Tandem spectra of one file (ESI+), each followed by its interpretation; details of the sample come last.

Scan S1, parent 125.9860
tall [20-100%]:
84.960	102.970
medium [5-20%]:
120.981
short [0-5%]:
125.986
Likely calcium adduct ion: CaC3H4NO2+. (p = 0.65). It comes off at 208 s.

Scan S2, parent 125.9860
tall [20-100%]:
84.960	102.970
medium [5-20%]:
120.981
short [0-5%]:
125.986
Likely calcium adduct ion: CaC3H4NO2+. (p = 0.65). It comes off at 202 s.

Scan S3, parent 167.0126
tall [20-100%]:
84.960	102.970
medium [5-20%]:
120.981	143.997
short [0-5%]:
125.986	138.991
Likely inorganic or metal-containing ion. (p = 0.80). It comes off at 207 s.

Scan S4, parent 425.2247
tall [20-100%]:
425.225 [precursor]	339.188 [C15H28N2NaO5+ loss of C4H6O2]
medium [5-20%]:
113.059 [C6H9O2+]
short [0-5%]:
337.209 [C16H30N2NaO4+ loss of C3H4O3]	381.235 [C18H34N2NaO5+ loss of CO2]	277.152	317.206	255.170	319.199	88.039
Likely formula C19H34N2O7 ([M+Na]+, ion C19H34N2NaO7+). Likely class: Carboxylic acids and derivatives. (p = 0.88). It comes off at 229 s.
Candidates for C19H34N2O7 [M+Na]+, with the chance of each: C=C(C)C(=O)OCCOC(=O)NCC(C)(C)CC(C)CCNC(=O)OCCO, p=0.11; C=C(C)C(=O)OCCOC(=O)NCCC(C)CC(C)(C)CNC(=O)OCCO, p=0.09; C=C(C)C(=O)OCCOC(=O)NCC(C)CC(C)(C)CCNC(=O)OCCO (in silico), p=0.07; C=C(C)C(=O)OCCOC(=O)NCCC(C)(C)CC(C)CNC(=O)OCCO (in silico), p=0.06; something else, p=0.67

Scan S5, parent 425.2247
tall [20-100%]:
425.225 [precursor]	339.189 [C15H28N2NaO5+ loss of C4H6O2]
medium [5-20%]:
113.059 [C6H9O2+]	336.177 [C16H27NNaO5+ loss of C3H7NO2]
short [0-5%]:
337.209 [C16H30N2NaO4+ loss of C3H4O3]	381.235 [C18H34N2NaO5+ loss of CO2]	252.156 [C12H23NNaO3+ loss of C7H11NO4]	277.152	255.169	317.206	90.976	323.193	220.934	88.039	319.198	382.283
Likely formula C19H34N2O7 ([M+Na]+, ion C19H34N2NaO7+). Likely class: Carboxylic acids and derivatives. (p = 0.87). It comes off at 235 s.
Candidates for C19H34N2O7 [M+Na]+, with the chance of each: C=C(C)C(=O)OCCOC(=O)NCC(C)(C)CC(C)CCNC(=O)OCCO, p=0.11; C=C(C)C(=O)OCCOC(=O)NCCC(C)CC(C)(C)CNC(=O)OCCO, p=0.09; C=C(C)C(=O)OCCOC(=O)NCC(C)CC(C)(C)CCNC(=O)OCCO (in silico), p=0.07; C=C(C)C(=O)OCCOC(=O)NCCC(C)(C)CC(C)CNC(=O)OCCO (in silico), p=0.06; something else, p=0.67

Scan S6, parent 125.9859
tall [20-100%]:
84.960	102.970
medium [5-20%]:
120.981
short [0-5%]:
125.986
Likely calcium adduct ion: CaC3H4NO2+. (p = 0.65). It comes off at 214 s.

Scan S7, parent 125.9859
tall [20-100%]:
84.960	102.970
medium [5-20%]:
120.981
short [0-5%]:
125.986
Likely calcium adduct ion: CaC3H4NO2+. (p = 0.65). It comes off at 196 s.

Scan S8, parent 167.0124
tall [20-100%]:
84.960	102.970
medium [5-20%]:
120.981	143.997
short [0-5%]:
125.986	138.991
Likely inorganic or metal-containing ion. (p = 0.80). It comes off at 242 s.

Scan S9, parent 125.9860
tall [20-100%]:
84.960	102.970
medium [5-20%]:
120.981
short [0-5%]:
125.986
Likely calcium adduct ion: CaC3H4NO2+. (p = 0.65). It comes off at 189 s.

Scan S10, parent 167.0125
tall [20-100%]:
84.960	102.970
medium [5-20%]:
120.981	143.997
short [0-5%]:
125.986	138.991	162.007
Likely inorganic or metal-containing ion. (p = 0.80). It comes off at 219 s.

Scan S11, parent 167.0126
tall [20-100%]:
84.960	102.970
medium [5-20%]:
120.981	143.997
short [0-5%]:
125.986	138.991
Likely inorganic or metal-containing ion. (p = 0.80). It comes off at 202 s.

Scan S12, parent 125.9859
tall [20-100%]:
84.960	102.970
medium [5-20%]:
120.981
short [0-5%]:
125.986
Likely calcium adduct ion: CaC3H4NO2+. (p = 0.65). It comes off at 220 s.

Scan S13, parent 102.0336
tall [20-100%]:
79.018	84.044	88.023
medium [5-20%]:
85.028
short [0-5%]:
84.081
Tentative composition C7H4N+. Another ion of the same compound would help confirm this. Some main peaks are unassigned, so the spectrum may be mixed. It comes off at 234 s.

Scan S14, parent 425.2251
tall [20-100%]:
425.225 [precursor]	339.189 [C15H28N2NaO5+ loss of C4H6O2]
medium [5-20%]:
113.060 [C6H9O2+]
short [0-5%]:
337.209 [C16H30N2NaO4+ loss of C3H4O3]	381.236 [C18H34N2NaO5+ loss of CO2]	336.177 [C16H27NNaO5+ loss of C3H7NO2]	90.977	220.934	277.152	317.206	255.170	288.922	319.199	88.039	155.107	380.205	252.157	251.173
Likely formula C19H34N2O7 ([M+Na]+, ion C19H34N2NaO7+). Likely class: Carboxylic acids and derivatives. (p = 0.87). It comes off at 241 s.
Candidates for C19H34N2O7 [M+Na]+, with the chance of each: C=C(C)C(=O)OCCOC(=O)NCC(C)(C)CC(C)CCNC(=O)OCCO, p=0.11; C=C(C)C(=O)OCCOC(=O)NCCC(C)CC(C)(C)CNC(=O)OCCO, p=0.09; C=C(C)C(=O)OCCOC(=O)NCC(C)CC(C)(C)CCNC(=O)OCCO (in silico), p=0.07; C=C(C)C(=O)OCCOC(=O)NCCC(C)(C)CC(C)CNC(=O)OCCO (in silico), p=0.06; something else, p=0.67

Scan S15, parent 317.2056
tall [20-100%]:
317.206 [precursor]	255.170 [C13H23N2O3+ loss of C2H6O2]	88.039 [C3H6NO2+]
medium [5-20%]:
168.138 [C10H18NO+ loss of C5H11NO4]	107.070 [C4H11O3+]	229.191 [C12H25N2O2+ loss of C3H4O3]	212.164 [C12H22NO2+ loss of C3H7NO3]
short [0-5%]:
118.050 [C4H8NO3+ loss of C11H21NO2]	142.159 [C9H20N+ loss of C6H9NO5]	89.059 [C4H9O2+]	112.075	98.096	83.085	112.112	126.091	126.127	132.065	299.195	98.060
Tentative composition C15H29N2O5+. A better scan would help confirm this. (p = 0.69). It comes off at 223 s.

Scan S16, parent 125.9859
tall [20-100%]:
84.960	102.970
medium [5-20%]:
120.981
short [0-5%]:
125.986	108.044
Likely calcium adduct ion: CaC3H4NO2+. (p = 0.65). It comes off at 238 s.

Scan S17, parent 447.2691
tall [20-100%]:
113.060 [C6H9O2+]
medium [5-20%]:
88.039 [C3H6NO2+]	255.170 [C13H23N2O3+ loss of C8H16O5]	114.063	273.180 [C13H25N2O4+ loss of C8H14O4]
short [0-5%]:
168.138 [C10H18NO+]	317.207 [C15H29N2O5+ loss of C6H10O3]	107.070	219.174	229.155	256.173	89.042	131.070	386.236	89.060	175.097
Tentative composition C21H39N2O8+. (p = 0.51). It comes off at 230 s.

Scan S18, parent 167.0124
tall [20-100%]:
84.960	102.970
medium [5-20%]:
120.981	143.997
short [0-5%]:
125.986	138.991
Likely inorganic or metal-containing ion. (p = 0.80). It comes off at 193 s.

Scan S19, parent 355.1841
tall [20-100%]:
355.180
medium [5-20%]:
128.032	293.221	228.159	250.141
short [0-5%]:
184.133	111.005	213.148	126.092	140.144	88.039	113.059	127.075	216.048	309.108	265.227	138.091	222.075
Fragments with one fitting formula: 140.144 C9H18N+, 127.075 C7H11O2+, 126.092 C7H12NO+, 113.059 C6H9O2+, 88.039 C3H6NO2+. Formula: undetermined. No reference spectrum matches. It comes off at 185 s.

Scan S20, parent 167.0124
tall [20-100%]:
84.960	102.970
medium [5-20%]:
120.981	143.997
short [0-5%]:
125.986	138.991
Likely inorganic or metal-containing ion. (p = 0.80). It comes off at 236 s.

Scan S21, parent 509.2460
tall [20-100%]:
509.245 [precursor]
medium [5-20%]:
113.060 [C6H9O2+]	423.209 [C19H32N2NaO7+ loss of C4H6O2]
short [0-5%]:
88.039 [C3H6NO2+]	251.174	337.172 [C15H26N2NaO5+ loss of C8H12O4]	441.259 [C22H37N2O7+ loss of CHNaO2]	465.257 [C22H38N2NaO7+ loss of CO2]	335.194 [C16H28N2NaO4+ loss of C7H10O5]	407.216 [C21H31N2O6+ loss of C2H7NaO3]	379.183 [C17H28N2NaO6+ loss of C6H10O3]	421.230 [C20H34N2NaO6+ loss of C3H4O3]	250.140 [C12H21NNaO3+]	339.189 [C15H28N2NaO5+ loss of C8H10O4]	481.250 [C22H38N2NaO8+ loss of CO]	155.106 [C9H15O2+]	228.159 [C12H22NO3+]
Likely formula C23H38N2O9 ([M+Na]+, ion C23H38N2NaO9+). Likely class: Carboxylic acids and derivatives. (p = 0.77). It comes off at 241 s.
Candidates for C23H38N2O9 [M+Na]+, with the chance of each: C=C(C)C(=O)OCCOC(=O)NCCC(C)(CO)CC(C)CNC(=O)OCCOC(=O)C(=C)C (in silico), p=0.10; C=C(C)C(=O)OCCOC(=O)NCC(C)CC(C)(C)C(O)CNC(=O)OCCOC(=O)C(=C)C (in silico), p=0.07; C=C(C)C(=O)OCCOC(=O)NCCC(C)(C)CC(C)(O)CNC(=O)OCCOC(=O)C(=C)C (in silico), p=0.03; something else, p=0.80

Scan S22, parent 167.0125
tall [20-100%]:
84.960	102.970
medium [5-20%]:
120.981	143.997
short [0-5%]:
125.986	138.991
Likely inorganic or metal-containing ion. (p = 0.80). It comes off at 213 s.

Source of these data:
Organism or sample type: Homo sapiens
Mass spectrometer: Q Exactive
Preparation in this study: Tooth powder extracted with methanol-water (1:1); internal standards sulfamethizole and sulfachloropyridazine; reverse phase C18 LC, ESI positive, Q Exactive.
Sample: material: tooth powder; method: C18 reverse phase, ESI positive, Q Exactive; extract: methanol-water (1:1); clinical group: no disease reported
Project: phase2 1000 teeth
